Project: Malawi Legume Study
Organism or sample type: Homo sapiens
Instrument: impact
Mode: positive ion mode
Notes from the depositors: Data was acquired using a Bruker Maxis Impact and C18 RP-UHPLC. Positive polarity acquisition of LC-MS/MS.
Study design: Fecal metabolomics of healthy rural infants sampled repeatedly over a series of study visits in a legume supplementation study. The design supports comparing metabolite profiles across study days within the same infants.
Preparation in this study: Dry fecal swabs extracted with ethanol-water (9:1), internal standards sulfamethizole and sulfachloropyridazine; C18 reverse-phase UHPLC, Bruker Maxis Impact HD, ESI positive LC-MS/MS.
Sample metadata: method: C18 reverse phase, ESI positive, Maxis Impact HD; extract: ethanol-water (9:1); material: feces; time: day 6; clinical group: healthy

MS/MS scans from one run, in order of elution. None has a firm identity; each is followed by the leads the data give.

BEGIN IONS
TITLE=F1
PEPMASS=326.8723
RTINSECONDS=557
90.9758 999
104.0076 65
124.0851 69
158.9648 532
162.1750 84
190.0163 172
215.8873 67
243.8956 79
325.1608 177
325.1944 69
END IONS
Likely inorganic or metal-containing ion. This scan alone may not settle the call. Estimated probability 0.77.

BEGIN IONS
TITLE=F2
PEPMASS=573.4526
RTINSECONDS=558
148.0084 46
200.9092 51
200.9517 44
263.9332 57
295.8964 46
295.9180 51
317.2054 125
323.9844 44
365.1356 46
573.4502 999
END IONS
Ion formula probably C36H61O5+. This scan alone may not settle the call.

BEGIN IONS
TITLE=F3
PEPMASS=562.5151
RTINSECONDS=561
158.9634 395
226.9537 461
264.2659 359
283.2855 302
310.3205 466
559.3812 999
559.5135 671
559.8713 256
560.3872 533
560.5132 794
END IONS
Ion formula C36H68NO3+; adduct and structure open. This scan alone may not settle the call. Some main peaks are unassigned, so the spectrum may be mixed.

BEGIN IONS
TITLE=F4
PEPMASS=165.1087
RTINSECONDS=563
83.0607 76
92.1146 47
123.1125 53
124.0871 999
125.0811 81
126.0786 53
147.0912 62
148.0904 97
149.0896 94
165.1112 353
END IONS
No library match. No confident formula.

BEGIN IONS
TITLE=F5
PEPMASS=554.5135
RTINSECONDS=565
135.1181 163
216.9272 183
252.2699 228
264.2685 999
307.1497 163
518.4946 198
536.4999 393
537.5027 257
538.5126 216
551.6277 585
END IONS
Likely the lipid Cer 34:1;O3 (C34H67NO4, [M+H]+).

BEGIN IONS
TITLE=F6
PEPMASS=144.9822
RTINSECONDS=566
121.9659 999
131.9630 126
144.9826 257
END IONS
Likely inorganic or metal-containing ion. Estimated probability 0.80.

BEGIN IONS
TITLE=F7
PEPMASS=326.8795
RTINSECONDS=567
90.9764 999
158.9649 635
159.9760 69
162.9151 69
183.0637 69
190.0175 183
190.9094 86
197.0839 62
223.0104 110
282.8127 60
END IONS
Ion formula probably C5H2ClKN4NaO3S2+. Another ion of the same compound would help confirm this. Some main peaks are unassigned, so the spectrum may be mixed.

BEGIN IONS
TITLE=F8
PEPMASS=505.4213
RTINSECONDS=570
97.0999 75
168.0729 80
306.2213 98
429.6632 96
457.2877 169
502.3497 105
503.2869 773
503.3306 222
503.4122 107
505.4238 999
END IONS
Ion formula probably C30H58NaO4+. Another ion of the same compound would help confirm this.

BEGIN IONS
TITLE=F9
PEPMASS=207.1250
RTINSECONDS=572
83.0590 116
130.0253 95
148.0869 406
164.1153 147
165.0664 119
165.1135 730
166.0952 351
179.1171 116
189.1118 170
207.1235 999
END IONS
Ion formula C10H15N4O+; adduct and structure open. This scan alone may not settle the call. Estimated probability 0.98.
Peak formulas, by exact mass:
207.1235 = precursor
189.1118 = C10H13N4+
165.1135 = C8H13N4+
148.0869 = C8H10N3+
83.0590 = C4H7N2+

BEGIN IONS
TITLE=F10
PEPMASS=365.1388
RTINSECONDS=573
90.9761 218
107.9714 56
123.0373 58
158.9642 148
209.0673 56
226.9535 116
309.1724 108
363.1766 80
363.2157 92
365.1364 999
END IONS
Ion formula probably C20H22NaO5+. This scan alone may not settle the call.

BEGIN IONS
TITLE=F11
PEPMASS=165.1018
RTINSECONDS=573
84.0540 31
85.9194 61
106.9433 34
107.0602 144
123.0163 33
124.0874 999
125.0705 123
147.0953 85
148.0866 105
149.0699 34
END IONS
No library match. Formula candidates: C9H13N2O+, score 0.50. Top candidate: [M+H]+ of C9H12N2O. Under C9H13N2O+: fragment formulas: 125.0705 C6H9N2O+, 107.0602 C6H7N2+.

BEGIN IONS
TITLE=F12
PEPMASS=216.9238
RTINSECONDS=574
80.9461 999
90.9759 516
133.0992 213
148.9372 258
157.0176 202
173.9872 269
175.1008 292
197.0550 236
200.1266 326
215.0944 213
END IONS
Ion formula probably C5H4Cl3O3+. This scan alone may not settle the call.

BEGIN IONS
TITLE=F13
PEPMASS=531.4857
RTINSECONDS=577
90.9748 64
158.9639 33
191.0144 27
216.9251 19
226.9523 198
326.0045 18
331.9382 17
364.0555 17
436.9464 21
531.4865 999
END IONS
Ion formula C32H64N2NaO2+; adduct and structure open. Another ion of the same compound would help confirm this.

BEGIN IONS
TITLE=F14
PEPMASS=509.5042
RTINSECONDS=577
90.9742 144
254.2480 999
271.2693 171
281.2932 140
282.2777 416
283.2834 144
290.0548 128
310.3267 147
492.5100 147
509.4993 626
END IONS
[M+H]+ of C32H64N2O2; probably N-[2-(tetradecanoylamino)ethyl]hexadecanamide, CCCCCCCCCCCCCCCC(=O)NCCNC(=O)CCCCCCCCCCCCC or a near isomer. Class: Fatty Acyls. This scan alone may not settle the call. Estimated probability 0.74.
Structure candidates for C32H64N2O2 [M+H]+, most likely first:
N-[2-(tetradecanoylamino)ethyl]hexadecanamide, CCCCCCCCCCCCCCCC(=O)NCCNC(=O)CCCCCCCCCCCCC 0.74
not listed 0.26
Peak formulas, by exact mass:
509.4993 = precursor
282.2777 = C18H36NO+
281.2932 = C18H37N2+
254.2480 = C16H32NO+

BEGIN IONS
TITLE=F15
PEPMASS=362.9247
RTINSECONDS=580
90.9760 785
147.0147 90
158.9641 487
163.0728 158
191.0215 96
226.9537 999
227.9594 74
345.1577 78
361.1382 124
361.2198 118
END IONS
Likely inorganic or metal-containing ion. Estimated probability 0.80.

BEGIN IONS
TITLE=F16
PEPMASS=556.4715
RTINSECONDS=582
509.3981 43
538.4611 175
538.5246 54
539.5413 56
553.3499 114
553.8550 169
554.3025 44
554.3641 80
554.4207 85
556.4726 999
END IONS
Ion formula probably C36H62NO3+. This scan alone may not settle the call.

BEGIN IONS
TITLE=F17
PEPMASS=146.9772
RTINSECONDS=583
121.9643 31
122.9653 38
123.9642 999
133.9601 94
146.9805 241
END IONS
Likely inorganic or metal-containing ion. Estimated probability 0.80.

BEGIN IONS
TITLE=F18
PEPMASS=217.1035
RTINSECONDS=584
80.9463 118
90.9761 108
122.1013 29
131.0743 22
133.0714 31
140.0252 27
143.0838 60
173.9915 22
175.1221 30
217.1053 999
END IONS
Likely inorganic or metal-containing ion. This scan alone may not settle the call. Estimated probability 0.74.

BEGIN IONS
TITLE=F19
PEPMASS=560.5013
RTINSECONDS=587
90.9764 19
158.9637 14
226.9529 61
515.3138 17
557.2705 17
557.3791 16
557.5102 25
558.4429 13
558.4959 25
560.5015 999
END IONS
Ion formula probably C36H66NO3+. This scan alone may not settle the call.

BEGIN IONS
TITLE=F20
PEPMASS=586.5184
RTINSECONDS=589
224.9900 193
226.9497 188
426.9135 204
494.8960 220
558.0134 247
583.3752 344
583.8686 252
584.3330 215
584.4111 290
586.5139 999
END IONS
Ion formula C36H69NNaO3+; adduct and structure open. Another ion of the same compound would help confirm this. Some main peaks are unassigned, so the spectrum may be mixed.

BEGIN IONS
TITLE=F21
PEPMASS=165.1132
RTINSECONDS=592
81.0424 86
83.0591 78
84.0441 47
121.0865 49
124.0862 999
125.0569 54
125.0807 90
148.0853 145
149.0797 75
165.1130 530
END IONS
Ion formula C8H13N4+; adduct and structure open. This scan alone may not settle the call. Estimated probability 0.95.
Peak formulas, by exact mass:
165.1130 = precursor
125.0807 = C5H9N4+
124.0862 = C6H10N3+
83.0591 = C4H7N2+

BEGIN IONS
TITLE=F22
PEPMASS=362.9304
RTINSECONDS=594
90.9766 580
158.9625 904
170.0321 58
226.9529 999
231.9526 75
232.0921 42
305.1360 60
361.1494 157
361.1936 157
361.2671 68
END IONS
Likely inorganic or metal-containing ion. This scan alone may not settle the call. Estimated probability 0.63.

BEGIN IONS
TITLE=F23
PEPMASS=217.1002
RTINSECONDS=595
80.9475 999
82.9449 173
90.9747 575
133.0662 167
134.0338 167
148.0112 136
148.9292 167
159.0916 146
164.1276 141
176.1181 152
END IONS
Likely inorganic or metal-containing ion. This scan alone may not settle the call. Estimated probability 0.78.

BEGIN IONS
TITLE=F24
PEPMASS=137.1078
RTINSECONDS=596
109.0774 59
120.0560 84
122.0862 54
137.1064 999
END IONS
Ion formula C8H13N2+; adduct and structure open. This scan alone may not settle the call.

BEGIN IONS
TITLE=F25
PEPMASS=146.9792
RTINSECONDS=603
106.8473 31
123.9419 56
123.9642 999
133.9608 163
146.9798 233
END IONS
Likely inorganic or metal-containing ion. Estimated probability 0.80.

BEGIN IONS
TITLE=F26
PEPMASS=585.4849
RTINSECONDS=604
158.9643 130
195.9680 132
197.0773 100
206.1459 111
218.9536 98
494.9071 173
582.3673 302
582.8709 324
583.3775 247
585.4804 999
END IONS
Ion formula C36H66NaO4+; adduct and structure open. This scan alone may not settle the call. Some main peaks are unassigned, so the spectrum may be mixed.

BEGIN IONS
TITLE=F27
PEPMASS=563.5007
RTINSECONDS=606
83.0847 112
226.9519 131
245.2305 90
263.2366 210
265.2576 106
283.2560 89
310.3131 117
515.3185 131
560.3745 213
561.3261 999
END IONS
Ion formula C36H67O4+; adduct and structure open. This scan alone may not settle the call. Some main peaks are unassigned, so the spectrum may be mixed.

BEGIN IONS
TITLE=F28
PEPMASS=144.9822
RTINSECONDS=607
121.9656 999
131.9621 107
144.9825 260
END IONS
Likely inorganic or metal-containing ion. Estimated probability 0.80.

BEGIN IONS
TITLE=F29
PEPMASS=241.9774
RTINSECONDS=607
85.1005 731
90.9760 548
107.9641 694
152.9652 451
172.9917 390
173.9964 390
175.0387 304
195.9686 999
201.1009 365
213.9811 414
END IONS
Ion formula probably C10H6Cl2NO2+. This scan alone may not settle the call.

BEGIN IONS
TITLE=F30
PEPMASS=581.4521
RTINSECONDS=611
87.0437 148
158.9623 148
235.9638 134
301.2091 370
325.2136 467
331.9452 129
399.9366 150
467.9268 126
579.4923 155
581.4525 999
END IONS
Ion formula probably C36H62NaO4+. This scan alone may not settle the call.
